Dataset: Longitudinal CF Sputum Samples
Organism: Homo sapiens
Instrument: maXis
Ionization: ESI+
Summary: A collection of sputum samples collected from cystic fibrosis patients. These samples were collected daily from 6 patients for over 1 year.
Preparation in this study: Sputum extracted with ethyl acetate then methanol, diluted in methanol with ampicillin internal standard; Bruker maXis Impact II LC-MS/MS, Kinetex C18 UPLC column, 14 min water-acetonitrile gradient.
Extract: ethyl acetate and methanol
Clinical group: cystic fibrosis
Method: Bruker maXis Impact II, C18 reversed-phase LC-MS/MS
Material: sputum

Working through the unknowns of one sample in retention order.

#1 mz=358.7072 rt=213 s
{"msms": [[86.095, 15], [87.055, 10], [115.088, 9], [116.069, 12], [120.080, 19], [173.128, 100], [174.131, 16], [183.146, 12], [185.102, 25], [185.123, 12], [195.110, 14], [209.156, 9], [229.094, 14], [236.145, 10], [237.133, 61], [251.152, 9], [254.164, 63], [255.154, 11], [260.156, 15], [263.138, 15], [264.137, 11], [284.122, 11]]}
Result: Fragments with one fitting formula: 120.080 C8H10N+, 87.055 C3H7N2O+. Possible markers: 120.080 (phenylalanine immonium). No confident formula. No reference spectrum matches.

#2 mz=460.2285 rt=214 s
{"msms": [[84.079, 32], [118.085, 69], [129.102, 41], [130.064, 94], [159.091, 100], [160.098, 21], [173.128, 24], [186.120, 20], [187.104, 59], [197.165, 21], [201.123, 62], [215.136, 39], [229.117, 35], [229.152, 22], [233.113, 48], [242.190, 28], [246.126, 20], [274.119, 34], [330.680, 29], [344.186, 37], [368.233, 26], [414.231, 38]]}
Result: Fragments with one fitting formula: 173.128 C8H17N2O2+, 159.091 C10H11N2+, 130.064 C9H8N+, 129.102 C6H13N2O+. Possible markers: 159.091 (tryptophan immonium), 130.064 (indole methylene). No confident formula. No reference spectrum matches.

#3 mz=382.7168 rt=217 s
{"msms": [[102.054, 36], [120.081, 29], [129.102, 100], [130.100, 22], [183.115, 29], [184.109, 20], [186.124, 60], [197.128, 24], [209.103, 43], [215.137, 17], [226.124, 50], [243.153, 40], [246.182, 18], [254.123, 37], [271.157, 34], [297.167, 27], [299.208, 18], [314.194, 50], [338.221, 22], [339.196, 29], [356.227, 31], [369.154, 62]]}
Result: Fragments with one fitting formula: 129.102 C6H13N2O+, 120.081 C8H10N+, 102.054 C4H8NO2+. Possible markers: 120.081 (phenylalanine immonium). No confident formula. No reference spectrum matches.

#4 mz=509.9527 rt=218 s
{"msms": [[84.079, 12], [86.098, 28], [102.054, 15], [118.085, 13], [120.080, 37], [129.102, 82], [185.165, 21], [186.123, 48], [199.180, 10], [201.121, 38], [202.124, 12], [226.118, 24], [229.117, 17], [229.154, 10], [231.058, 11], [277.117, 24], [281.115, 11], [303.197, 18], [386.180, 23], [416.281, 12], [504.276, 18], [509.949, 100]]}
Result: Fragments with one fitting formula: 129.102 C6H13N2O+, 120.080 C8H10N+, 102.054 C4H8NO2+. Possible markers: 120.080 (phenylalanine immonium). No confident formula. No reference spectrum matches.

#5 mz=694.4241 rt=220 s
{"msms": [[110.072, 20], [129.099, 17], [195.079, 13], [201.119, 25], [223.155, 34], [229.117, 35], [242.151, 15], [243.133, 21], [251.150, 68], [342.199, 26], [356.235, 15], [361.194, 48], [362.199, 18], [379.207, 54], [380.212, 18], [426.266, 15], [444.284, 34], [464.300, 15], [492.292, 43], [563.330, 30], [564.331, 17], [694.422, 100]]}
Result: Likely formula C32H55N9O8 ([M+H]+, ion C32H56N9O8+). (p = 0.86)

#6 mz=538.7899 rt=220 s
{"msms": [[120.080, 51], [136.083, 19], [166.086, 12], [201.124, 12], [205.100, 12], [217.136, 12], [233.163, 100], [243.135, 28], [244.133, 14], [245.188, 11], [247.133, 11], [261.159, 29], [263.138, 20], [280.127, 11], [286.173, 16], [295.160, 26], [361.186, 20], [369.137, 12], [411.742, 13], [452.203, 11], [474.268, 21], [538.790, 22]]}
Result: Fragments with one fitting formula: 166.086 C9H12NO2+, 120.080 C8H10N+. Possible markers: 120.080 (phenylalanine immonium). No confident formula. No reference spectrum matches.

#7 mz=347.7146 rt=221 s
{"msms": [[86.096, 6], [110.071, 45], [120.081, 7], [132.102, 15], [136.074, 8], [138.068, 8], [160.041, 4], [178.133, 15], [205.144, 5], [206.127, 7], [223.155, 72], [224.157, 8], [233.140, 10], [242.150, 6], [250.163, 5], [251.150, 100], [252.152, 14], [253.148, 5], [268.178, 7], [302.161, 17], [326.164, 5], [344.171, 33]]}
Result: Fragments with one fitting formula: 132.102 C6H14NO2+, 120.081 C8H10N+, 110.071 C5H8N3+, 86.096 C5H12N+. Possible markers: 110.071 (histidine immonium). No confident formula. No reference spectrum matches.

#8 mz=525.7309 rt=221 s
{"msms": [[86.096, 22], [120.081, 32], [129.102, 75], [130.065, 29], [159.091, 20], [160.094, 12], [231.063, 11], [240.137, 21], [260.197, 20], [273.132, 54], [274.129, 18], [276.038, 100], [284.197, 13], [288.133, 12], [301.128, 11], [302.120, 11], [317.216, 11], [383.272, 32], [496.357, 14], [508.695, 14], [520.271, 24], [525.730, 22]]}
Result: Fragments with one fitting formula: 159.091 C10H11N2+, 130.065 C9H8N+, 129.102 C6H13N2O+, 120.081 C8H10N+, 86.096 C5H12N+. Possible markers: 159.091 (tryptophan immonium), 130.065 (indole methylene), 120.081 (phenylalanine immonium). No confident formula. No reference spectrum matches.

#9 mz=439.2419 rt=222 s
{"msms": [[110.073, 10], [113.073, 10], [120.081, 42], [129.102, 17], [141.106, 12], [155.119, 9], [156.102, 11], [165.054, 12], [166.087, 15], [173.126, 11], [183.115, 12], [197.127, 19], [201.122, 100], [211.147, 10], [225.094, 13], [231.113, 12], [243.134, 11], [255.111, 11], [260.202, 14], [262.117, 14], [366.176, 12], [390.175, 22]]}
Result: Ion formula probably C22H35N2O7+. This scan alone may not settle the call. (p = 0.65)

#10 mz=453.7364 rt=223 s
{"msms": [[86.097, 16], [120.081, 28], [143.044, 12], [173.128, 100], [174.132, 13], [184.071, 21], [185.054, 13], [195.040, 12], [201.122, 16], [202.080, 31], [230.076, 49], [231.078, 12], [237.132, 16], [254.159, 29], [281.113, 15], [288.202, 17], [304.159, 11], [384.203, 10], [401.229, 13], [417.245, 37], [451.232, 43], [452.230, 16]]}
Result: Fragments with one fitting formula: 173.128 C8H17N2O2+, 120.081 C8H10N+, 86.097 C5H12N+. Possible markers: 120.081 (phenylalanine immonium). No confident formula. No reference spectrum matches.

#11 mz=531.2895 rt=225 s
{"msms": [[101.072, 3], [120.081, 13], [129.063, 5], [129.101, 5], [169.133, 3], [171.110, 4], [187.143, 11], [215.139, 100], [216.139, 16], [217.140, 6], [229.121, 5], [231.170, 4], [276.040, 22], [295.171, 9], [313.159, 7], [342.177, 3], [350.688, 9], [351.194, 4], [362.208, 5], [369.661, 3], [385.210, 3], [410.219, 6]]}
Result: Ion formula probably C25H43N2O10+. (p = 0.59)

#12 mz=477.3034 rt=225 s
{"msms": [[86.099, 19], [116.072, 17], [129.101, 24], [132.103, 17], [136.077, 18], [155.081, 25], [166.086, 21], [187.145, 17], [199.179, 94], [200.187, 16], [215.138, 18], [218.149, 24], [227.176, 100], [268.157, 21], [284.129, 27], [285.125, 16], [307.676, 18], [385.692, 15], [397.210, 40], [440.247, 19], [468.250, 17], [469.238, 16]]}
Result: Fragments with one fitting formula: 166.086 C9H12NO2+, 155.081 C7H11N2O2+. No confident formula. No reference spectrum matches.

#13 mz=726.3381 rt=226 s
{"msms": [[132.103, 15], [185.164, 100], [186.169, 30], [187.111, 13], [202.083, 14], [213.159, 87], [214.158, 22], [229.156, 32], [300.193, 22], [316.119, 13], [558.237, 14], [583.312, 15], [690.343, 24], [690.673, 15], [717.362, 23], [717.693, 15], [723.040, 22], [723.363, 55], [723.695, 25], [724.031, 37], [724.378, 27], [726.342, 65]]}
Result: No confident formula. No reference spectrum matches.

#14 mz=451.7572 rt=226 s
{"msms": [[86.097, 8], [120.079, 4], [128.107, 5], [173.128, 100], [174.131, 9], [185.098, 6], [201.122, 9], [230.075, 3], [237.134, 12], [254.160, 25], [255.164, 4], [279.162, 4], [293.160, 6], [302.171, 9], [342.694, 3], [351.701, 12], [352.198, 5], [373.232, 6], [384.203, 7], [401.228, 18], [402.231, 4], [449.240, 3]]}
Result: Fragments with one fitting formula: 173.128 C8H17N2O2+, 128.107 C7H14NO+, 86.097 C5H12N+. No confident formula. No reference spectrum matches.

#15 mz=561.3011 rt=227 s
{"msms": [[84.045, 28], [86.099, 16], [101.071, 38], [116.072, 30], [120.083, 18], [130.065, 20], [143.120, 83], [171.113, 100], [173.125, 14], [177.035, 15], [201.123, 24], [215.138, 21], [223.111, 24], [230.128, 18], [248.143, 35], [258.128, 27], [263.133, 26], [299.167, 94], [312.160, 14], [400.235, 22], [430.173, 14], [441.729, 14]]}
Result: Ion formula probably C27H41N6O7+. (p = 0.57).
Chance of each structure for C27H40N6O7 [M+H]+: CCC(C)C(NC(=O)CN)C(=O)NC(CCC(N)=O)C(=O)NC(Cc1ccccc1)C(=O)N1CCCC1C(=O)O (in silico) 0.11; other 0.89
